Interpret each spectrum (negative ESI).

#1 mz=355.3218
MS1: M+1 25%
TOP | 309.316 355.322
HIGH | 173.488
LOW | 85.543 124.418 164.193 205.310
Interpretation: Composition C22H43O3-; not identified further. A better scan would help confirm this. Estimated probability 0.97. Eluted at 605 s. Energy setting: 30.
Fragment ions: 355.322 = C22H43O3- precursor; 309.316 = C21H41O- (loss of CH2O2)

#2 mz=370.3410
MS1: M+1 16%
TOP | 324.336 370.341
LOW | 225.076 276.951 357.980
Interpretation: Composition C23H45O3-; not identified further. What was isolated is the M+1 isotope of that ion. Eluted at 614 s. Energy setting: 30.

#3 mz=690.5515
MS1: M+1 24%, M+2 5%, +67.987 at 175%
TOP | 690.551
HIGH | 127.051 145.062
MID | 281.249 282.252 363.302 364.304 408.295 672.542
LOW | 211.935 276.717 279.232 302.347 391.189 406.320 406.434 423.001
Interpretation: Ion C41H73N2O6-, likely [M-H]- of C41H74N2O6; structure open. Likely class: Carboxylic acids and derivatives. What was isolated is the M+1 isotope of that ion. Estimated probability 0.82. Eluted at 616 s. Energy setting: 30.

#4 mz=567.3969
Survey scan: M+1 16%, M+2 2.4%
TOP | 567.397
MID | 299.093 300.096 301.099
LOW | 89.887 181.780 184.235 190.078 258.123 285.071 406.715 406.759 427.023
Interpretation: Best ion formula, uncertain: C36H53O5-. What was isolated is the M+2 isotope of that ion. Eluted at 617 s. Energy setting: 30.

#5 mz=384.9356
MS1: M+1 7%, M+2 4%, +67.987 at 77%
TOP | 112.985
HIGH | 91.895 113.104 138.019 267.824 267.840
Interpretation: Reads as inorganic or metal-containing ion. Estimated probability 0.65. Eluted at 620 s. Energy setting: 30.

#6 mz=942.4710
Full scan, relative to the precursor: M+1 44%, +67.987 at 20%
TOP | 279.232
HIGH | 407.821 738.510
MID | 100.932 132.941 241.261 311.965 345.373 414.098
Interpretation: Tentatively midecamycin acetate, CCC(=O)OC1CC(=O)OC(C)CC=CC=CC(OC(C)=O)C(C)CC(CC=O)C(OC2OC(C)C(OC3CC(C)(OC(C)=O)C(OC(=O)CC)C(C)O3)C(N(C)C)C2O)C1OC (C45H71NO17, [M+HCOO]-). Estimated probability 0.53. Eluted at 623 s. Energy setting: 30.
Fragment ions: 414.098 = C24H16NO6-; 279.232 = C18H31O2-
Chance of each structure for C45H71NO17 [M+HCOO]-: midecamycin acetate, CCC(=O)OC1CC(=O)OC(C)CC=CC=CC(OC(C)=O)C(C)CC(CC=O)C(OC2OC(C)C(OC3CC(C)(OC(C)=O)C(OC(=O)CC)C(C)O3)C(N(C)C)C2O)C1OC (53%); not listed (47%)

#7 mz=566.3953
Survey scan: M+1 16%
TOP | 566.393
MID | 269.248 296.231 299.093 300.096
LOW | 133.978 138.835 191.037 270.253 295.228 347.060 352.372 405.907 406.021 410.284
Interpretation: Best ion formula, uncertain: C36H53O5-. What was isolated is the M+1 isotope of that ion. Eluted at 625 s. Energy setting: 30.

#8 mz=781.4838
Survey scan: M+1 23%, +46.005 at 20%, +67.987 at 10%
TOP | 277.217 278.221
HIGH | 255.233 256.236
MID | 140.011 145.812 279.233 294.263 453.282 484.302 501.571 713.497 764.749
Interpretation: Best ion formula, uncertain: C40H75ClO10P-. Eluted at 626 s. Energy setting: 30.
Fragment ions: 279.233 = C18H31O2-; 277.217 = C18H29O2-; 255.233 = C16H31O2-

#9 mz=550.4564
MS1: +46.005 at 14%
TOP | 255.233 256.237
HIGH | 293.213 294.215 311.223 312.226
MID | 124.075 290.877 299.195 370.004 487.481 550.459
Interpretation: Composition C34H61O5-; not identified further. What was isolated is the M+1 isotope of that ion. Estimated probability 0.98. Eluted at 627 s. Energy setting: 30.

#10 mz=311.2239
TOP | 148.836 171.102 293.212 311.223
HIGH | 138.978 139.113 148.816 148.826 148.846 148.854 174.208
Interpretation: Composition C18H31O4-; not identified further. May be an in-source fragment. Eluted at 629 s. Energy setting: 30.

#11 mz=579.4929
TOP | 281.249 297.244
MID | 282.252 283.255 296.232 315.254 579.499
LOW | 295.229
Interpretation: Best ion formula, uncertain: C36H65O5-. What was isolated is the M+2 isotope of that ion. Estimated probability 0.72. The spectrum may be mixed. Eluted at 632 s. Energy setting: 30.

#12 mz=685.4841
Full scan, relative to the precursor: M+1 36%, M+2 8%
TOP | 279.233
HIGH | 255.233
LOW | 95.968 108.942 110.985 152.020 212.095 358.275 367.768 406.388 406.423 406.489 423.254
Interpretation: [M-H]- of C38H71O8P; a weak lead is CCCCCCCC=CCCCCCCCC(=O)OCC(COP(=O)(O)OC)OC(=O)CCCCCCCC=CCCCCCCC or something close to it. Estimated probability 0.53. Eluted at 634 s. Energy setting: 30.
Fragment ions: 279.233 = C18H31O2-; 255.233 = C16H31O2-
Chance of each structure for C38H71O8P [M-H]-: CCCCCC=CCC=CCCCCCCCC(=O)OCC(COP(=O)(O)OC)OC(=O)CCCCCCCCCCCCCCC (in silico) (13%); CCCCCCC=CCCCCCCCC(=O)OCC(COP(=O)(O)OC)OC(=O)CCCCCCCC=CCCCCCCCC (11%); CCCCCCCC=CCCCCCCCC(=O)OCC(COP(=O)(O)OC)OC(=O)CCCCCCCC=CCCCCCCC (4%); not listed (72%)

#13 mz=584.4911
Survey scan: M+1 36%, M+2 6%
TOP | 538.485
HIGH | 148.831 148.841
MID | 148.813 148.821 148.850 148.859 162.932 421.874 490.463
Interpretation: Best ion formula, uncertain: C34H66NO6-. A better scan would help confirm this. Estimated probability 0.86. Eluted at 652 s. Energy setting: 30.
Fragment ions: 538.485 = C33H64NO4- (loss of CH2O2); 490.463 = C32H60NO2- (loss of C2H6O4)

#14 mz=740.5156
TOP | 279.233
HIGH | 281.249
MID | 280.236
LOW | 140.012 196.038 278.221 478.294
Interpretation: Likely the lipid PE 36:4 (C41H74NO8P, [M-H]-). What was isolated is the M+2 isotope of that ion. Estimated probability 0.78. Eluted at 653 s. Energy setting: 30.

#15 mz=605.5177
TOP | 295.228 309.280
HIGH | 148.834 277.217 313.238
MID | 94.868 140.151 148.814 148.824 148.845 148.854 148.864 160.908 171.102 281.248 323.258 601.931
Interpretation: Best ion formula, uncertain: C38H69O5-. Estimated probability 0.78. Eluted at 659 s. Energy setting: 30.
Fragment ions: 323.258 = C20H35O3-; 313.238 = C18H33O4-; 309.280 = C20H37O2-; 295.228 = C18H31O3-; 281.248 = C18H33O2-; 277.217 = C18H29O2-; 171.102 = C9H15O3-

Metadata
Organism: Helicoverpa armigera
Acquired on: Thermo Fusion Tribrid Orbitrap
Study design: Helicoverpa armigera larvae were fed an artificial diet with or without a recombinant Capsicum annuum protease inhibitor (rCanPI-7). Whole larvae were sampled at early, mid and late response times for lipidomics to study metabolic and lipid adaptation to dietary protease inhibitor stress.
Method: negative mode
Material: whole larvae
Medium: artificial diet
Time: mid response (12-24 h)
Treatment: artificial diet (control)
Study: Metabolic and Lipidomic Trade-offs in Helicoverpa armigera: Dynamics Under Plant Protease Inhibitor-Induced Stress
